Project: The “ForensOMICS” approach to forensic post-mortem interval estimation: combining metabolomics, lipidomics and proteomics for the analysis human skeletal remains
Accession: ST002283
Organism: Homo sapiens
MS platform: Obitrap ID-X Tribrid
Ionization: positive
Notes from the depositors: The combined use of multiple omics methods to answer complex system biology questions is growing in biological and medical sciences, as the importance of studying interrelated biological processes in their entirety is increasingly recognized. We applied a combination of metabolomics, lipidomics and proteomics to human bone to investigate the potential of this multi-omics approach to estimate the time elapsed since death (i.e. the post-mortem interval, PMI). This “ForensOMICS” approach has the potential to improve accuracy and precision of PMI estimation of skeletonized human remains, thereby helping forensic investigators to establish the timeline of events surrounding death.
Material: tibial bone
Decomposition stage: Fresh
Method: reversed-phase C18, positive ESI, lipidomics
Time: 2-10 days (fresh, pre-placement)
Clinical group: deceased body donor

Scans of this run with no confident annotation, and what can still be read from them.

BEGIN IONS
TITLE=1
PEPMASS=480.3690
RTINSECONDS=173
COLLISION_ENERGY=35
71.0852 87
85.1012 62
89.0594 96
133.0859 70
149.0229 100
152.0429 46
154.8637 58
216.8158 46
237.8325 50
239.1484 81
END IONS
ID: Best ion formula, uncertain: C28H50NO5+. A better scan would help confirm this. The spectrum may be mixed.
Fragment ions: m/z 71.0852 C5H11+; m/z 85.1012 C6H13+; m/z 149.0229 C8H5O3+

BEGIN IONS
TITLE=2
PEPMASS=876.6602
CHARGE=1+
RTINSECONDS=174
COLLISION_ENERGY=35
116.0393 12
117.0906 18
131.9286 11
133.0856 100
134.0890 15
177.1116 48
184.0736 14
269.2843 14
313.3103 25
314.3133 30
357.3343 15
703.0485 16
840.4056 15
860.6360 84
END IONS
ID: Ion formula C44H94NO15+; adduct and structure open. A better scan would help confirm this.

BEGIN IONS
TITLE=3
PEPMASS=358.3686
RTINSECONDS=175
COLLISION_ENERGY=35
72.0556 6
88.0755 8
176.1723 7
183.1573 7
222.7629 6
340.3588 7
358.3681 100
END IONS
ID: Ion formula C22H48NO2+; adduct and structure open. A better scan would help confirm this.

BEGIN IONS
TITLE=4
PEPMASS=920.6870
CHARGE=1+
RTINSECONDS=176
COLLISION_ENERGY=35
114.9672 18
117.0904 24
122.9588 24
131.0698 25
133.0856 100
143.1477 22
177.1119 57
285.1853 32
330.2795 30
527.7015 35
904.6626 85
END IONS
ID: Best ion formula, uncertain: C46H98NO16+. A better scan would help confirm this.
Fragment ions: m/z 117.0904 C6H13O2+; m/z 131.0698 C6H11O3+; m/z 133.0856 C6H13O3+; m/z 177.1119 C8H17O4+; m/z 285.1853 C19H25O2+; m/z 330.2795 C22H36NO+

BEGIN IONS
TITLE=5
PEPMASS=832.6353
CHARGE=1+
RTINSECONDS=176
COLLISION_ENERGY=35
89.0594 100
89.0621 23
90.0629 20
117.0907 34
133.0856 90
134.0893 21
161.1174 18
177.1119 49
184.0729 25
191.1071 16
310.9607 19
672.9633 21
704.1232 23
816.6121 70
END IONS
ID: Tentatively CCCCCCCCCCCCCCCCOCCOCCOCCOCCOCCOCCOCCOCCOCCOCCOCCOCCOCCO or a related isomer (C42H86O14, [M+NH4]+).
Chance of each structure for C42H86O14 [M+NH4]+: CCCCCCCCCCCCCCCCOCCOCCOCCOCCOCCOCCOCCOCCOCCOCCOCCOCCOCCO: 53%; none of these: 47%
Fragment ions: m/z 89.0594 C4H9O2+; m/z 117.0907 C6H13O2+; m/z 133.0856 C6H13O3+; m/z 161.1174 C8H17O3+; m/z 177.1119 C8H17O4+; m/z 184.0729 C9H12O4+•; m/z 191.1071 C12H15O2+

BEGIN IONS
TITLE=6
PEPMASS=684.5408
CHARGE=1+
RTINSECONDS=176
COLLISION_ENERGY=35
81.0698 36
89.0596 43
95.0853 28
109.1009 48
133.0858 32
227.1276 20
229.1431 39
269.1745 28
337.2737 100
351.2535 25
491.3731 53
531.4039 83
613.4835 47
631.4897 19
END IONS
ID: Best ion formula, uncertain: C39H74NO8+.
Fragment ions: m/z 81.0698 C6H9+; m/z 95.0853 C7H11+; m/z 109.1009 C8H13+; m/z 227.1276 C12H19O4+; m/z 229.1431 C12H21O4+; m/z 269.1745 C15H25O4+; m/z 337.2737 C21H37O3+; m/z 351.2535 C24H33NO+•; m/z 613.4835 C39H65O5+ (loss of H9NO3); m/z 631.4897 C39H67O6+ (loss of 2 H2O + NH3)

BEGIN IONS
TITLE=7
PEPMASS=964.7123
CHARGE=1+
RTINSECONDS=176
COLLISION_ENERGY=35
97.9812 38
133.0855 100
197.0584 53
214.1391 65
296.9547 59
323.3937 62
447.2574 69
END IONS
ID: Ion formula C48H102NO17+; adduct and structure open. A better scan would help confirm this.

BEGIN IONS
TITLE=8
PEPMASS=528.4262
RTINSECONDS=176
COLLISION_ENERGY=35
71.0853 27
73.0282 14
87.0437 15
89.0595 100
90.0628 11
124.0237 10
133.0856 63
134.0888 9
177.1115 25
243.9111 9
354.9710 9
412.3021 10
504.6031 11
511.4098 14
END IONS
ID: Ranked ion formulas (unconfirmed): C30H58NO6+ 0.41. Fragments with one fitting formula: 133.0856 C6H13O3+, 89.0595 C4H9O2+, 87.0437 C4H7O2+, 73.0282 C3H5O2+, 71.0853 C5H11+. Possible markers: 133.0856 (polyethylene glycol unit), 89.0595 (polyethylene glycol unit). The spectrum may be mixed.

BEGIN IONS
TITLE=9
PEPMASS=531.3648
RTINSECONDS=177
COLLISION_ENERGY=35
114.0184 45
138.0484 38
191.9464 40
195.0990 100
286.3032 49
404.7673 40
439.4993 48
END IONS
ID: Best ion formula, uncertain: C30H52NaO6+.

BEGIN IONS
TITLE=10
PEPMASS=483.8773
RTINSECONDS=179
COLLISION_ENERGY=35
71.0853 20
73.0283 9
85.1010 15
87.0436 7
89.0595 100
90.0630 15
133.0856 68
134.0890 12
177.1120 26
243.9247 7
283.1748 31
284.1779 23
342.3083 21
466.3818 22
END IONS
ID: Fragments with one fitting formula: 133.0856 C6H13O3+, 89.0595 C4H9O2+, 87.0436 C4H7O2+, 85.1010 C6H13+, 73.0283 C3H5O2+, 71.0853 C5H11+. Possible markers: 133.0856 (polyethylene glycol unit), 89.0595 (polyethylene glycol unit). The spectrum may be mixed.

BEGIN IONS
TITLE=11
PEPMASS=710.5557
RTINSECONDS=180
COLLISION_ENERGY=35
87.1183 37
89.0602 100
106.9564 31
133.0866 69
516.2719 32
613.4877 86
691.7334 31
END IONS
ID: Best ion formula, uncertain: C41H76NO8+.

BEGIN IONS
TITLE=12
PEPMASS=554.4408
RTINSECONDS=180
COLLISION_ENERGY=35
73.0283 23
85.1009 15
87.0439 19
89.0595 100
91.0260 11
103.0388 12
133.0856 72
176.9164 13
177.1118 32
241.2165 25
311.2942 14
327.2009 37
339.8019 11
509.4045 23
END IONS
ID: Fragments with one fitting formula: 133.0856 C6H13O3+, 103.0388 C4H7O3+, 89.0595 C4H9O2+, 87.0439 C4H7O2+, 85.1009 C6H13+, 73.0283 C3H5O2+. Possible markers: 133.0856 (polyethylene glycol unit), 89.0595 (polyethylene glycol unit). The spectrum may be mixed.

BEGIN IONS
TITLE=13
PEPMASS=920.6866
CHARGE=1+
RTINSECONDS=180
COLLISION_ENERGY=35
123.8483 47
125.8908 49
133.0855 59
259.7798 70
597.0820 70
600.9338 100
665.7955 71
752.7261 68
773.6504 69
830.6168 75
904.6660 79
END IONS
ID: Best ion formula, uncertain: C46H98NO16+. A better scan would help confirm this. Much of the strong signal is not assigned to this ion.

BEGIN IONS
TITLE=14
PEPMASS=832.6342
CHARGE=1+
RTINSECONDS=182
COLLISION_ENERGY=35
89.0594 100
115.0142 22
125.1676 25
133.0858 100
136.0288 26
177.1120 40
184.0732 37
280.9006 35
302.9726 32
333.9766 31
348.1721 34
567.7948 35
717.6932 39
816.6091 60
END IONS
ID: Fragments with one fitting formula: 133.0858 C6H13O3+, 89.0594 C4H9O2+. Possible markers: 133.0858 (polyethylene glycol unit), 89.0594 (polyethylene glycol unit).

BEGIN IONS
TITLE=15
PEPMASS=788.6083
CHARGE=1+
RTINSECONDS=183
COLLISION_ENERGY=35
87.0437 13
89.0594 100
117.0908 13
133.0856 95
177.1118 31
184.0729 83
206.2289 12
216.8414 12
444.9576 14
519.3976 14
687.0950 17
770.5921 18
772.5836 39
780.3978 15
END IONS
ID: Fragments with one fitting formula: 133.0856 C6H13O3+, 117.0908 C6H13O2+, 89.0594 C4H9O2+, 87.0437 C4H7O2+. Possible markers: 133.0856 (polyethylene glycol unit), 89.0594 (polyethylene glycol unit).
